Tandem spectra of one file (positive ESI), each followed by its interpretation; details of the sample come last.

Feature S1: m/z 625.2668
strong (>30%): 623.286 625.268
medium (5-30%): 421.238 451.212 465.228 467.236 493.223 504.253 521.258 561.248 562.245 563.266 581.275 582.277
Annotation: Mass differences fit CO2 to 581.275, CH2O2 + H2O to 561.248, C5H8O4 to 493.223. No confident formula. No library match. Elutes at 7.9 min.

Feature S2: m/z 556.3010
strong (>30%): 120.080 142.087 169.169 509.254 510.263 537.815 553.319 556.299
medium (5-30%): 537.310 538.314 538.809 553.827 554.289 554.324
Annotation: Low-mass fragments fit 169.169 C10H21N2+, 142.087 C7H12NO2+, 120.080 C8H10N+. No confident formula. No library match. Elutes at 7.9 min.

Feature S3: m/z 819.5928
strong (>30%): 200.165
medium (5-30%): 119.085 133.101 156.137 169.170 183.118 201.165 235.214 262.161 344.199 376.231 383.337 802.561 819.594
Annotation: Low-mass fragments fit 169.170 C10H21N2+, 133.101 C10H13+, 119.085 C9H11+. No confident formula. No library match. Elutes at 8.9 min.

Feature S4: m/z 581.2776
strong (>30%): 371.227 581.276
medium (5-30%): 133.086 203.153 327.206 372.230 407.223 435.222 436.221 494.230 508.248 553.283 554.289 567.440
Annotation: Mass differences fit CO to 553.283, C6H10O4 to 435.222. Low-mass fragments fit 133.086 C6H13O3+. No confident formula. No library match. Elutes at 7.7 min.

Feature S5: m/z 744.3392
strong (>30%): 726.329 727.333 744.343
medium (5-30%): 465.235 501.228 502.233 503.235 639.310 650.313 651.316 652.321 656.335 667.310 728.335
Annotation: Mass differences fit H2O to 726.329. Formula candidates: C40H49F3NO9+, score 0.80. If right, neutral C40H48F3NO9, [M+H]+. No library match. Elutes at 7.9 min.

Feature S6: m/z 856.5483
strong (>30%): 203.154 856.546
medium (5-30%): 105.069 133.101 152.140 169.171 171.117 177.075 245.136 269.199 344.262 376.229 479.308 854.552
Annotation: Low-mass fragments fit 171.117 C13H15+, 169.171 C10H21N2+, 133.101 C10H13+, 105.069 C8H9+. No confident formula. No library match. Elutes at 8.4 min.

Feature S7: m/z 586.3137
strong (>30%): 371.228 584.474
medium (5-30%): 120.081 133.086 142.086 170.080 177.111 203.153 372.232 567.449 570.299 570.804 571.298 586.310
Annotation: Low-mass fragments fit 133.086 C6H13O3+, 120.081 C8H10N+. No confident formula. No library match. Elutes at 7.6 min.

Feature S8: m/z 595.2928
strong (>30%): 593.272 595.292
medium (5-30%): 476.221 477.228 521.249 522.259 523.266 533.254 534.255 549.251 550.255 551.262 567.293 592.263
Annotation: Mass differences fit C2H6O to 549.251. Likely formula C35H38N4O5 ([M+H]+, ion C35H39N4O5+). Likely class: Tetrapyrroles and derivatives. Elutes at 9.2 min.

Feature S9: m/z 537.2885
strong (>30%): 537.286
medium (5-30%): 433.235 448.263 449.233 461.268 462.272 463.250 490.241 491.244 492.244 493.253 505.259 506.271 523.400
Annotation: Mass differences fit CH4O to 505.259, C2H6O to 491.244. No confident formula. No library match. Elutes at 8.3 min.

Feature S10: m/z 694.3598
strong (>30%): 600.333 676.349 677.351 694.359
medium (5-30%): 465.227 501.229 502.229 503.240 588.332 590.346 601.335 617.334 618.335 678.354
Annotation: Mass differences fit H2O to 676.349. Likely formula C40H47N5O6 ([M+H]+, ion C40H48N5O6+). Likely class: Tetrapyrroles and derivatives. Elutes at 9.0 min.

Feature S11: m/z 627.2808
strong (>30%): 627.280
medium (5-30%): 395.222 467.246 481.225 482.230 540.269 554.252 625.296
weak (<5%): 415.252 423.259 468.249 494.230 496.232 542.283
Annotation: Mass differences fit C6H10O4 to 481.225. No confident formula. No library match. Elutes at 7.7 min.

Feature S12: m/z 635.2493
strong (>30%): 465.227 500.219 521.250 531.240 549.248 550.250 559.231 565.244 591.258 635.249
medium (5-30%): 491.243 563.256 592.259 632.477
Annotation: Mass differences fit CO2 to 591.258, C3H2O3 to 549.248. No confident formula. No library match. Elutes at 9.0 min.

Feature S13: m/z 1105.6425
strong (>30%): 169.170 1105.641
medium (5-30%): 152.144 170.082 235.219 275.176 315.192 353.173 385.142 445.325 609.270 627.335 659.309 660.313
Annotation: Low-mass fragments fit 170.082 C8H12NO3+, 169.170 C10H21N2+, 152.144 C10H18N+. No confident formula. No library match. Elutes at 8.3 min.

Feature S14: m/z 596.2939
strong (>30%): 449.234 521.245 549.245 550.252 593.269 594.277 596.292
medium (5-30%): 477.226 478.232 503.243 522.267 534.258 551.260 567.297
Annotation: Mass differences fit C2H6O to 550.252. Tentative composition C35H39N4O5+. The selected precursor is its M+1 isotope peak. Elutes at 9.2 min.

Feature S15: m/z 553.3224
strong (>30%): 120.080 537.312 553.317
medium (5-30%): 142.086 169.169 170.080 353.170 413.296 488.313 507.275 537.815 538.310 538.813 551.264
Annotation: Low-mass fragments fit 169.169 C10H21N2+, 120.080 C8H10N+. No confident formula. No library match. Elutes at 7.8 min.

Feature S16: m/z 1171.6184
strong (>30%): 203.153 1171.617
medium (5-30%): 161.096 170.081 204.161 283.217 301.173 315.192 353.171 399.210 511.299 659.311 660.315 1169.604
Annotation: No confident formula. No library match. Elutes at 7.7 min.

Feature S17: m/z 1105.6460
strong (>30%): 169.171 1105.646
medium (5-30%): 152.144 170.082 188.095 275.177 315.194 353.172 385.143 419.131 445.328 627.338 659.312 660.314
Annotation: Low-mass fragments fit 152.144 C10H18N+. No confident formula. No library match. Elutes at 7.8 min.

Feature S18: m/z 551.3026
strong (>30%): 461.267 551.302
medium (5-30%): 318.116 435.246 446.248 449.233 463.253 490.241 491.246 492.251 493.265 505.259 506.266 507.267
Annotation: Mass differences fit C2H6O to 505.259. No confident formula. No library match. Elutes at 8.6 min.

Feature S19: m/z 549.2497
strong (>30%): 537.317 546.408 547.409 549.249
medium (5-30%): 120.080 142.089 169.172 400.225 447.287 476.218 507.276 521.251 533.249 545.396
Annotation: The ion is C33H33N4O4+. This ion alone may not settle the call. Much of the strong signal is not assigned to this ion. Elutes at 7.9 min.

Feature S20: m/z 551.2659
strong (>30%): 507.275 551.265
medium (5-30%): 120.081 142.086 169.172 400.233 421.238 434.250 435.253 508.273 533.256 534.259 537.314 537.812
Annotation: Mass differences fit H2O to 533.256, CO2 to 507.275. Low-mass fragments fit 120.081 C8H10N+. No confident formula. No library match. Elutes at 7.7 min.

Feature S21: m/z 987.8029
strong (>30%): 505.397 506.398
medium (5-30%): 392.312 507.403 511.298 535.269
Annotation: Likely formula C28H54N2O4 ([2M+Na]+, ion C56H108N4NaO8+). Likely class: Carboxylic acids and derivatives. This ion alone may not settle the call. Elutes at 8.9 min.

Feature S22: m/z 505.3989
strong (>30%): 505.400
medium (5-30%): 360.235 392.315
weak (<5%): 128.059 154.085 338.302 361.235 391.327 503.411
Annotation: The ion is C28H54N2NaO4+. This ion alone may not settle the call. Elutes at 8.8 min.

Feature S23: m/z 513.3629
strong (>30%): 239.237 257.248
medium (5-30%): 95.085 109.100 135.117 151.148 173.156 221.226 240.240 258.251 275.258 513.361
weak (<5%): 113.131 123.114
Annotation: Low-mass fragments fit 151.148 C11H19+, 135.117 C10H15+, 95.085 C7H11+. No confident formula. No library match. Elutes at 8.7 min.

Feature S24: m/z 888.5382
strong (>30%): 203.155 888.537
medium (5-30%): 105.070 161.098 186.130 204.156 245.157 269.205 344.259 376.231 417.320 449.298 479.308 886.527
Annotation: Low-mass fragments fit 105.070 C8H9+. No confident formula. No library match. Elutes at 7.9 min.

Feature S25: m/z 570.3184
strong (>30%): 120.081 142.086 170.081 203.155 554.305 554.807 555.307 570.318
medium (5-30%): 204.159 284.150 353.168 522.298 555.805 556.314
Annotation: Low-mass fragments fit 120.081 C8H10N+. No confident formula. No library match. Elutes at 7.7 min.

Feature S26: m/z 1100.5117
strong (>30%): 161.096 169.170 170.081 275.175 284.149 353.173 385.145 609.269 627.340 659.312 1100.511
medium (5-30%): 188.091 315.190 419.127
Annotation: Low-mass fragments fit 169.170 C10H21N2+. No confident formula. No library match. Elutes at 8.0 min.

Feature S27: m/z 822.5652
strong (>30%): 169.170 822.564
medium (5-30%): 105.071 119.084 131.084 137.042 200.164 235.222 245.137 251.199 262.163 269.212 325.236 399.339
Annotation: Low-mass fragments fit 169.170 C10H21N2+, 105.071 C8H9+. No confident formula. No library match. Elutes at 9.1 min.

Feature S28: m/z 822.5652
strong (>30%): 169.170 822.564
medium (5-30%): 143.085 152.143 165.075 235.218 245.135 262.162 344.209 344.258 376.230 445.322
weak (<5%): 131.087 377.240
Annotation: Low-mass fragments fit 169.170 C10H21N2+, 152.143 C10H18N+. No confident formula. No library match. Elutes at 8.6 min.

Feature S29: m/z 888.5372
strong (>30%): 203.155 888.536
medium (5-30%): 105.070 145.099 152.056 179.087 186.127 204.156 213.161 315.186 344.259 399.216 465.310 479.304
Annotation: Low-mass fragments fit 105.070 C8H9+. No confident formula. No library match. Elutes at 8.4 min.

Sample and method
Species: Cyanobacteria
Mass spectrometer: maXis
Dataset: Cyanobacteria Plate 32 33 34
